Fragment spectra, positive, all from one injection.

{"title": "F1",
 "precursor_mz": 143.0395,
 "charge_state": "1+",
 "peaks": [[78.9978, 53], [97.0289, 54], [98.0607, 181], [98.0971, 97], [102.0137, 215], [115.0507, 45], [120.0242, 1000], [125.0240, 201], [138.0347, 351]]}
By mass alone: 98.0607 C5H8NO+. Formula: undetermined. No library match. RT 614 s.

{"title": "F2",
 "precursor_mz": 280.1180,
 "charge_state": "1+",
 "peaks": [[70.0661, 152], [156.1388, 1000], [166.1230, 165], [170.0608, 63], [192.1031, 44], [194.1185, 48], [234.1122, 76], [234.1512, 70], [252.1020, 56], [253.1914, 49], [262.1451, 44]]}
Ion C14H18NO5+, likely [M+H]+ of C14H17NO5; structure open. RT 614 s.

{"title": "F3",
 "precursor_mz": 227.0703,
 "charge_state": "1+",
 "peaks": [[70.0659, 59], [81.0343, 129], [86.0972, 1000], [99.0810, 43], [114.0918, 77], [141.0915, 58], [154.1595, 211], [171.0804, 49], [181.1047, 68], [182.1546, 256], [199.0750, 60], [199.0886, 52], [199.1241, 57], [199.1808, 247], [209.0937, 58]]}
By mass alone: 86.0972 C5H12N+, 81.0343 C5H5O+, 70.0659 C4H8N+. Formula: undetermined. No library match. RT 615 s.

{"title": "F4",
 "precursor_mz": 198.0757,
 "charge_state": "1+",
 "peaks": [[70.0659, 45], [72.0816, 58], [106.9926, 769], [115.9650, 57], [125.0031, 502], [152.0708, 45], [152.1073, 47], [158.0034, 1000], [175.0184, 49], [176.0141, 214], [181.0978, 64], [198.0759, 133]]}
Ion formula probably C9H12NO4+. This spectrum alone may not be enough to confirm it. Some main peaks are unassigned, so the spectrum may be mixed. RT 615 s.

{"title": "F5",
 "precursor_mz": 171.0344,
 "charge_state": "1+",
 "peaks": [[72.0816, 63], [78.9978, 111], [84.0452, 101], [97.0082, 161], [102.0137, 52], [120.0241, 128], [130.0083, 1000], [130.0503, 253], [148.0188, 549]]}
By mass alone: 84.0452 C4H6NO+. Formula: undetermined. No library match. RT 615 s.

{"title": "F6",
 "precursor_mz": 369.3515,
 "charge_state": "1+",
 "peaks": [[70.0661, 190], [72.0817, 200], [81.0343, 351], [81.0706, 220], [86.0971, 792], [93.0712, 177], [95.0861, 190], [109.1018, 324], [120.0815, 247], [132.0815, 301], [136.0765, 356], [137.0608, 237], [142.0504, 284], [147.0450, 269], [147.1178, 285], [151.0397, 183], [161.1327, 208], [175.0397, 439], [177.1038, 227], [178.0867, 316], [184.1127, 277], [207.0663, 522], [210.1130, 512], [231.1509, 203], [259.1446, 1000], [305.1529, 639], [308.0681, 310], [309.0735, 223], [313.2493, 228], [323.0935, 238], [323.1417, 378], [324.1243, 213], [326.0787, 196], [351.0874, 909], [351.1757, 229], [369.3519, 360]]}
By mass alone: 161.1327 C12H17+, 147.1178 C11H15+, 142.0504 C6H8NO3+, 137.0608 C8H9O2+, 136.0765 C8H10NO+, 132.0815 C9H10N+, 120.0815 C8H10N+, 109.1018 C8H13+, 95.0861 C7H11+, 86.0971 C5H12N+, 81.0706 C6H9+, 81.0343 C5H5O+. Formula: undetermined. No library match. RT 615 s.

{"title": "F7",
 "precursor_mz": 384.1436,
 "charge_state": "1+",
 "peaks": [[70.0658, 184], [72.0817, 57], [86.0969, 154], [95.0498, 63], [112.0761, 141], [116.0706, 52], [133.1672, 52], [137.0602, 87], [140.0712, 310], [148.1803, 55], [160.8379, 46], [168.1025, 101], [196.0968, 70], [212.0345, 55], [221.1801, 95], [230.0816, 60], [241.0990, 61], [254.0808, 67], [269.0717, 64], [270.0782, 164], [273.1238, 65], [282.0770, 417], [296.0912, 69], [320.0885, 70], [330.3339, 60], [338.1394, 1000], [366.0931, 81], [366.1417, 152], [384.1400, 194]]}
Neutral losses: CH2O2 to 338.1394. By mass alone: 140.0712 C7H10NO2+, 116.0706 C5H10NO2+, 112.0761 C6H10NO+, 95.0498 C6H7O+, 86.0969 C5H12N+, 70.0658 C4H8N+. Formula: undetermined. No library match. RT 616 s.

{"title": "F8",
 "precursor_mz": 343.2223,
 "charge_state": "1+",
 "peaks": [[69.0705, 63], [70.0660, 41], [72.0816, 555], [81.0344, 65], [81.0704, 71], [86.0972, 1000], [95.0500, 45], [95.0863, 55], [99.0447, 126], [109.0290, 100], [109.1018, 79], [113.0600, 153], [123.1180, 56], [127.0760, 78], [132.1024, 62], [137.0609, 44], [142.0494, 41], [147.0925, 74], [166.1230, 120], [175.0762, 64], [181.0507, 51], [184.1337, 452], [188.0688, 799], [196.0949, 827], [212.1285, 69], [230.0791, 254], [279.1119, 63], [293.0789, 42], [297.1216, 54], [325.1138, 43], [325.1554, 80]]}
Ion C17H31N2O5+, likely [M+H]+ of C17H30N2O5; structure open. Likely class: Carboxylic acids and derivatives. Confidence 0.80. RT 617 s.
Peak formulas, by exact mass: 69.0705 C5H9+; 70.0660 C4H8N+; 72.0816 C4H10N+; 81.0344 C5H5O+; 81.0704 C6H9+; 86.0972 C5H12N+; 95.0500 C6H7O+; 95.0863 C7H11+; 99.0447 C5H7O2+; 109.0290 C6H5O2+; 109.1018 C8H13+; 113.0600 C6H9O2+; 123.1180 C9H15+; 127.0760 C7H11O2+; 132.1024 C6H14NO2+; 137.0609 C8H9O2+; 147.0925 C9H11N2+; 166.1230 C10H16NO+; 175.0762 C11H11O2+; 181.0507 C9H9O4+; 184.1337 C10H18NO2+; 212.1285 C11H18NO3+

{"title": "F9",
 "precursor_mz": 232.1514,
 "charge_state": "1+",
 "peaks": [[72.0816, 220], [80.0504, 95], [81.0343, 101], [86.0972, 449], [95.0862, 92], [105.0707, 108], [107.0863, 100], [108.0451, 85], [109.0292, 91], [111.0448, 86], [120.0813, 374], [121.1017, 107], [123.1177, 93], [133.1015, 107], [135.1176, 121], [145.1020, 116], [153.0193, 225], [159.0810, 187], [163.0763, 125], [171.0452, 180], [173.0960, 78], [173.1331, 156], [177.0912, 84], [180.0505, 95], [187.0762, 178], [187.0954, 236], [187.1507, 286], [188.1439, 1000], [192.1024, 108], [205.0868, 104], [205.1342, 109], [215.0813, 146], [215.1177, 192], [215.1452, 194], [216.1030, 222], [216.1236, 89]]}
Neutral losses: C2H7N to 187.0954. Formula: undetermined. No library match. RT 617 s.

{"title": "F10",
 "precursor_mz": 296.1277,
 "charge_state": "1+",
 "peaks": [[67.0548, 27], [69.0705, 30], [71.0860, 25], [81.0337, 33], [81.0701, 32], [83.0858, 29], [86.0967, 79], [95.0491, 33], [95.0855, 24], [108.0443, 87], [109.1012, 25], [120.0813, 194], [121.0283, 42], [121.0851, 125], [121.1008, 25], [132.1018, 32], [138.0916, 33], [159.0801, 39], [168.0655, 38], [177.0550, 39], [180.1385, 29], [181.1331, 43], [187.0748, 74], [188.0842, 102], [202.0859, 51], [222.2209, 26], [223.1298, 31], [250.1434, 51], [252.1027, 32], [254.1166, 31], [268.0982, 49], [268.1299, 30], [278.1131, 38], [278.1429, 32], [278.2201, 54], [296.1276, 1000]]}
Neutral losses: C2H4 to 268.0982. By mass alone: 138.0916 C8H12NO+, 120.0813 C8H10N+, 109.1012 C8H13+, 95.0855 C7H11+, 95.0491 C6H7O+, 86.0967 C5H12N+, 83.0858 C6H11+, 81.0701 C6H9+, 81.0337 C5H5O+, 71.0860 C5H11+, 69.0705 C5H9+, 67.0548 C5H7+. Formula: undetermined. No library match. RT 616 s.

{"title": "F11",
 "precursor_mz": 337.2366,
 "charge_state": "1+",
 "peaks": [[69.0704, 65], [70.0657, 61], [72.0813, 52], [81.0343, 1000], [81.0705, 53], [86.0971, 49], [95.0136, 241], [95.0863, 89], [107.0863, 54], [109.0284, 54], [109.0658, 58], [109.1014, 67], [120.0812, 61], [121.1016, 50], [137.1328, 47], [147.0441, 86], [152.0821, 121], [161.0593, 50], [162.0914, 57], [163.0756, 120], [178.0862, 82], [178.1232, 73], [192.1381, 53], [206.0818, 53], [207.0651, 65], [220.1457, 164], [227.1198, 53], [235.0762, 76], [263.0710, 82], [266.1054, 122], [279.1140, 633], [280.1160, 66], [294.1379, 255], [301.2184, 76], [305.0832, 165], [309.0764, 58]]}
Ion C20H33O4+, likely [M+H]+ of C20H32O4; structure open. RT 615 s.

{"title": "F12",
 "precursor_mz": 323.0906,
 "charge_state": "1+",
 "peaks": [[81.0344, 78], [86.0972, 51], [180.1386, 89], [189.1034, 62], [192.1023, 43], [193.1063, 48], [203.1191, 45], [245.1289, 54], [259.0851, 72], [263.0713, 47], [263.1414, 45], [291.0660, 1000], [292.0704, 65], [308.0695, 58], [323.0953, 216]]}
Ion formula probably C19H15O5+. Confidence 0.52. RT 615 s.
Peak formulas, by exact mass: 81.0344 C5H5O+; 263.0713 C17H11O3+ loss of C2H4O2; 291.0660 C18H11O4+ loss of CH4O; 323.0953 precursor

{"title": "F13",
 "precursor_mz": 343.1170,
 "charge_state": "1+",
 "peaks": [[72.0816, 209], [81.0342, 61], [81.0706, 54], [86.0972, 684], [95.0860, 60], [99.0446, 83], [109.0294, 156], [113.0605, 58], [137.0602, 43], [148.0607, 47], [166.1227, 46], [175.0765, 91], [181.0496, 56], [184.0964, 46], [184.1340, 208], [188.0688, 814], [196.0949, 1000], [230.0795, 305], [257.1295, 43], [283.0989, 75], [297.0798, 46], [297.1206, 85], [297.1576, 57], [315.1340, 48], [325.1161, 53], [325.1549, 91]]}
By mass alone: 113.0605 C6H9O2+, 109.0294 C6H5O2+, 99.0446 C5H7O2+, 95.0860 C7H11+, 86.0972 C5H12N+, 81.0706 C6H9+, 81.0342 C5H5O+, 72.0816 C4H10N+. Formula: undetermined. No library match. RT 615 s.

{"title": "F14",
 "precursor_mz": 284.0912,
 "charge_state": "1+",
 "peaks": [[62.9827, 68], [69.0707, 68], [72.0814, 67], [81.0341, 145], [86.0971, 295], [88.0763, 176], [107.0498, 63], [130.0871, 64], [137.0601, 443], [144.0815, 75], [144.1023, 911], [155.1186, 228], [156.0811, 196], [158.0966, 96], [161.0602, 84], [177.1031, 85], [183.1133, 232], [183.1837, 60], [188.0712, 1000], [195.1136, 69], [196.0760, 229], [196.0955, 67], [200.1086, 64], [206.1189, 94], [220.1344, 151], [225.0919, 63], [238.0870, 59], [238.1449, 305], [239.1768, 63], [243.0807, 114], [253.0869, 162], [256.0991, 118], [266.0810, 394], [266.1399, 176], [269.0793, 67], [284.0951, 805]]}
Neutral losses: H2O to 266.0810. Ranked ion formulas (unconfirmed): C16H14NO4+ (54% of fragment height). The first would be C16H13NO4 as [M+H]+. Under C16H14NO4+: fragments: 238.0870 C15H12NO2+, 225.0919 C15H13O2+, 200.1086 C13H14NO+, 196.0760 C13H10NO+, 188.0712 C11H10NO2+, 161.0602 C10H9O2+, 156.0811 C11H10N+, 144.0815 C10H10N+, 137.0601 C8H9O2+, 107.0498 C7H7O+, 81.0341 C5H5O+. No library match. RT 615 s.

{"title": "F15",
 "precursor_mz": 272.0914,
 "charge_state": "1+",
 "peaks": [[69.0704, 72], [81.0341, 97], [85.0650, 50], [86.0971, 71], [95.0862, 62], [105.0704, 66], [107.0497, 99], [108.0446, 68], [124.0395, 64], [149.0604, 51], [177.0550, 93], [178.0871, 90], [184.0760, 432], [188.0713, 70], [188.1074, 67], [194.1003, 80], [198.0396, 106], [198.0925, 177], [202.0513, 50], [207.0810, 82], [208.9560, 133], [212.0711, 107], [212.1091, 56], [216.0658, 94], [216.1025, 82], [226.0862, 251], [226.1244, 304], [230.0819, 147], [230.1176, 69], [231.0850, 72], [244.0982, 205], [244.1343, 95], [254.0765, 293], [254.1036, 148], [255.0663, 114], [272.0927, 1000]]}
Neutral losses: CO to 244.0982, C2H2O to 230.0819, CH2O2 to 226.0862, C2H2O3 to 198.0925. By mass alone: 124.0395 C6H6NO2+, 108.0446 C6H6NO+, 107.0497 C7H7O+, 105.0704 C8H9+, 95.0862 C7H11+, 86.0971 C5H12N+, 85.0650 C5H9O+, 81.0341 C5H5O+, 69.0704 C5H9+. Formula: undetermined. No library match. RT 616 s.

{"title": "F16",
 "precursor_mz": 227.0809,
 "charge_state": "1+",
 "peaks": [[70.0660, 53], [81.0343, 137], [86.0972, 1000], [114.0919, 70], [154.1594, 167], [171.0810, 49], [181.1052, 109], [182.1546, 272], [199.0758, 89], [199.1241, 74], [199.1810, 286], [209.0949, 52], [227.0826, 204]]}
By mass alone: 114.0919 C6H12NO+, 86.0972 C5H12N+, 81.0343 C5H5O+. Formula: undetermined. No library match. RT 616 s.

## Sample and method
Source given for the study: cereal vinegar sediment (food)
Instrument: Q Exactive HF-X
Run details: extract: 80% methanol; method: positive mode, HSS T3, Q Exactive HF-X; material: cereal vinegar sediment
Dataset: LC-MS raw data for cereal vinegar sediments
Keywords: cereal vinegar sediment, LC-MS
